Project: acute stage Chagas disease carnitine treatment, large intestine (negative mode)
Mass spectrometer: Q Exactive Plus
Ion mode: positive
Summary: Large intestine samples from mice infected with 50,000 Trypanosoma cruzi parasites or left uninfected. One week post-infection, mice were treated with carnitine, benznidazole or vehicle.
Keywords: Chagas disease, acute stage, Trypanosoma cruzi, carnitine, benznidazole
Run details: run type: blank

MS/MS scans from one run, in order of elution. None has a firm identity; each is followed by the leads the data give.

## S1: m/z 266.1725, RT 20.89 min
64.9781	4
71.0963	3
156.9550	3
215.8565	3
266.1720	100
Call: The ion is C13H25NNaO3+. This ion alone may not settle the call.

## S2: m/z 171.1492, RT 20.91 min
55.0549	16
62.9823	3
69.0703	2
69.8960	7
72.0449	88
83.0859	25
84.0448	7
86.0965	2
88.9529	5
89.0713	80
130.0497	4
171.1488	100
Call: Fragment formulas: 89.0713 C3H9N2O+, 83.0859 C6H11+, 72.0449 C3H6NO+. C9H19N2O+; most likely C9H18N2O as [M+H]+. No structure assigned. Estimated probability 0.88.
Candidates for C9H18N2O [M+H]+, with the chance of each: 0.35 3-Cyclohexyl-1,1-dimethylurea, CN(C)C(=O)NC1CCCCC1 | 0.65 none of these

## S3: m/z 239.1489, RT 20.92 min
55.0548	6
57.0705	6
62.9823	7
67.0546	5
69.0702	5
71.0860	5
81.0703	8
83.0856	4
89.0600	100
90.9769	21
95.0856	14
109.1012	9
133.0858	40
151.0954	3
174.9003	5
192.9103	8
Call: Fragment formulas: 133.0858 C6H13O3+, 95.0856 C7H11+, 89.0600 C4H9O2+. [M+H]+ of C10H22O6; probably pentaethylene glycol, OCCOCCOCCOCCOCCO or a near isomer. Class: Organooxygen compounds. Estimated probability 0.81.
Candidates for C10H22O6 [M+H]+, with the chance of each: 0.43 pentaethylene glycol, OCCOCCOCCOCCOCCO | 0.57 none of these

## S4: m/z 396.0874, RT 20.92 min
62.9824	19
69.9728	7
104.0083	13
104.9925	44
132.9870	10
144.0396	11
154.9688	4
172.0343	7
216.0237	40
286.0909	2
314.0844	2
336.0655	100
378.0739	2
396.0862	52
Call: Losses from the precursor: C2H4O2 to 336.0655, C6H12O6 to 216.0237. No formula scored well. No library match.

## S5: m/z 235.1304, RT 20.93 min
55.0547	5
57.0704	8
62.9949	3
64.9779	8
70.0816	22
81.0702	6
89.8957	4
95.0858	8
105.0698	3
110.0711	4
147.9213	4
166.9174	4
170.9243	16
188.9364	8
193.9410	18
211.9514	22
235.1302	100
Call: Small ions: 110.0711 C5H8N3+, 95.0858 C7H11+, 81.0702 C6H9+, 55.0547 C4H7+. Often a marker: 110.0711 (histidine immonium); isomers are possible. No formula scored well. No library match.

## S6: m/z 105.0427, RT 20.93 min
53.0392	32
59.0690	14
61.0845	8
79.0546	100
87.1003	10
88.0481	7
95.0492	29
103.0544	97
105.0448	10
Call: No formula scored well. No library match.

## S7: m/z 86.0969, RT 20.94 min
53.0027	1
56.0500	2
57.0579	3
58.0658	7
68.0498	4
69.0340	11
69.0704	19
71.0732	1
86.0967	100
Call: Losses from the precursor: NH3 to 69.0704, C2H4 to 58.0658. No formula scored well. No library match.

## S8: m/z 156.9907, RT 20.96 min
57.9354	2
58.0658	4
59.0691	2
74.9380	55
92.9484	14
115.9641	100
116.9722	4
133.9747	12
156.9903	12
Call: Likely inorganic or metal-containing ion. Estimated probability 0.80.

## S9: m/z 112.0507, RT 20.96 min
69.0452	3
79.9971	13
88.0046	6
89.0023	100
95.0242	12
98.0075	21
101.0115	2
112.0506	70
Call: Losses from the precursor: NH3 to 95.0242. Best ion formula, uncertain: C4H6N3O+. Some main peaks are unassigned, so the spectrum may be mixed.

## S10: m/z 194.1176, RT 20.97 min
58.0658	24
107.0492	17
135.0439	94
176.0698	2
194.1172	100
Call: Losses from the precursor: C3H9N to 135.0439. [M]+ of C11H16NO2; best candidate, uncertain: (4-carboxyphenyl)methyl-trimethylazanium, C[N+](C)(C)Cc1ccc(C(=O)O)cc1. Estimated probability 0.58.
Candidates for C11H16NO2 [M]+, with the chance of each: 0.58 (4-carboxyphenyl)methyl-trimethylazanium, C[N+](C)(C)Cc1ccc(C(=O)O)cc1 | 0.06 (3-carboxyphenyl)methyl-trimethylazanium, C[N+](C)(C)Cc1cccc(C(=O)O)c1 | 0.36 none of these

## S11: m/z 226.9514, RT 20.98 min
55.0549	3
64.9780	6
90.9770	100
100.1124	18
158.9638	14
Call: Likely inorganic or metal-containing ion. Estimated probability 0.80.

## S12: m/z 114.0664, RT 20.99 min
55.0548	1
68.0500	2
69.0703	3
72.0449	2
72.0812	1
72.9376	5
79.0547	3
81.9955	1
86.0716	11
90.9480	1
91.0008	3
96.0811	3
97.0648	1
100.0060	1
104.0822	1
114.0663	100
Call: Losses from the precursor: CO to 86.0716. Main product ions: 86.0716 C3H8N3+, 72.0449 C3H6NO+. [M+H]+ of C4H7N3O; a weak lead is Creatinine, CN1CC(=O)NC1=N or something close to it.

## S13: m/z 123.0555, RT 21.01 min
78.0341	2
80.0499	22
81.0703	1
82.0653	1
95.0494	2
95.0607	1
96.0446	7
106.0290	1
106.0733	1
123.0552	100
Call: Losses from the precursor: HCN to 96.0446, HNCO to 80.0499. Peaks explained: 106.0290 C6H4NO+, 96.0446 C5H6NO+, 80.0499 C5H6N+, 78.0341 C5H4N+. [M+H]+ of C6H6N2O; probably Nicotinamide, NC(=O)c1cccnc1 or a near isomer. Class: Pyridines and derivatives. Estimated probability 0.71.
Candidates for C6H6N2O [M+H]+, with the chance of each: 0.44 Nicotinamide, NC(=O)c1cccnc1 | 0.56 none of these

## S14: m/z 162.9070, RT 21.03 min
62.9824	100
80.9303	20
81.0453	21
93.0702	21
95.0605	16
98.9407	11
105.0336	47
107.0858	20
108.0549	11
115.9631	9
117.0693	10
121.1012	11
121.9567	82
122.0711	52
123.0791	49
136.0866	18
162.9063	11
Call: No formula scored well. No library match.

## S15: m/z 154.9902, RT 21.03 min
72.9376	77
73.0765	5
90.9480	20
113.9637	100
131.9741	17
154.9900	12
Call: Likely inorganic or metal-containing ion. Estimated probability 0.80.

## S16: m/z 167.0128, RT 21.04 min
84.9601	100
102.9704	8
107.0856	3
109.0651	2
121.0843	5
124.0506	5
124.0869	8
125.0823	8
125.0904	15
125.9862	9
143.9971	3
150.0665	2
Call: Likely inorganic or metal-containing ion. Estimated probability 0.80.

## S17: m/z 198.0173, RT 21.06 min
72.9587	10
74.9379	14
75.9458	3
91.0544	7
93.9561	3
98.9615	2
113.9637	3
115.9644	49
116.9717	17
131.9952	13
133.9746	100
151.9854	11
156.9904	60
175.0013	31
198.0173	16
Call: Likely inorganic or metal-containing ion. Estimated probability 0.80.

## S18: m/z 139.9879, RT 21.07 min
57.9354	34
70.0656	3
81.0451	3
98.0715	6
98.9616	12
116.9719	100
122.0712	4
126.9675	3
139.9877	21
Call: Likely inorganic or metal-containing ion. Estimated probability 0.80.

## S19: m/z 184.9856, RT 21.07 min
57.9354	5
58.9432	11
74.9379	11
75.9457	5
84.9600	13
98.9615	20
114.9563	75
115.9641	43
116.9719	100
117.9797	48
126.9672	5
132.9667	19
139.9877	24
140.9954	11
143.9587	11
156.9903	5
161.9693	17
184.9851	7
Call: Likely inorganic or metal-containing ion. Estimated probability 0.80.

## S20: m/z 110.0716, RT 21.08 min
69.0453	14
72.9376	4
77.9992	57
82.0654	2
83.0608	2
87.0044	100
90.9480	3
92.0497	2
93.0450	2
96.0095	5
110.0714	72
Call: C5H8N3+; most likely C5H7N3 as [M+H]+. No structure assigned. Some main peaks are unassigned, so the spectrum may be mixed.

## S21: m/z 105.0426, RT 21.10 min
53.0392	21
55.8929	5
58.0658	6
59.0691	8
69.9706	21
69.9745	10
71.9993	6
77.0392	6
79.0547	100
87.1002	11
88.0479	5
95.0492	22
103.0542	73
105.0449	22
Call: No formula scored well. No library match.

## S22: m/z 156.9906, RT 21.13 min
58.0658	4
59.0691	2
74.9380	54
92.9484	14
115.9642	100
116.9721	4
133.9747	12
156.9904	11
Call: Likely inorganic or metal-containing ion. Estimated probability 0.80.

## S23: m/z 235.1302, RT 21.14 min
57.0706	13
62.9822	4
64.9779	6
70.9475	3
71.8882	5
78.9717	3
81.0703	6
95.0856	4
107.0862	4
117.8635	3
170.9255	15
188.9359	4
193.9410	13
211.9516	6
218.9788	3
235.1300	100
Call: Small ions: 95.0856 C7H11+, 81.0703 C6H9+. No formula scored well. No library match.

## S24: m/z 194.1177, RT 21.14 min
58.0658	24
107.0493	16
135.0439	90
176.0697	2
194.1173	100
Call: Losses from the precursor: C3H9N to 135.0439. Assigned ions: 135.0439 C8H7O2+, 107.0493 C7H7O+, 58.0658 C3H8N+. [M]+ of C11H16NO2; best candidate, uncertain: (4-carboxyphenyl)methyl-trimethylazanium, C[N+](C)(C)Cc1ccc(C(=O)O)cc1. Estimated probability 0.58.
Candidates for C11H16NO2 [M]+, with the chance of each: 0.58 (4-carboxyphenyl)methyl-trimethylazanium, C[N+](C)(C)Cc1ccc(C(=O)O)cc1 | 0.06 (3-carboxyphenyl)methyl-trimethylazanium, C[N+](C)(C)Cc1cccc(C(=O)O)c1 | 0.36 none of these

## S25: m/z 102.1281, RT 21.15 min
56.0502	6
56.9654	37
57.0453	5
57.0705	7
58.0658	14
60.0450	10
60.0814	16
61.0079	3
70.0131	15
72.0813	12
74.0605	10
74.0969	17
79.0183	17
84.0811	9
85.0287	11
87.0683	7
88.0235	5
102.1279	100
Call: Losses from the precursor: C2H4 to 74.0969, C3H6 to 60.0814, C2H7N to 57.0705. Small ions: 74.0969 C4H12N+. No formula scored well. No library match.
